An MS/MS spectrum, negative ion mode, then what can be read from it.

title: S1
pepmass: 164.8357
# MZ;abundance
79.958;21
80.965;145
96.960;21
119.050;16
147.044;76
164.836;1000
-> Likely inorganic or metal-containing ion. Observed at 73 s. CE 30.

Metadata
Sample origin: Mus musculus
Instrument: Thermo Orbitrap Exploris 120
Extract: 80% methanol-water
Strain: C57BL/6J
Dose: 12 mg/kg
Treatment: sodium fluoride (gavage)
Material: ileal contents
Time: 8 weeks
Data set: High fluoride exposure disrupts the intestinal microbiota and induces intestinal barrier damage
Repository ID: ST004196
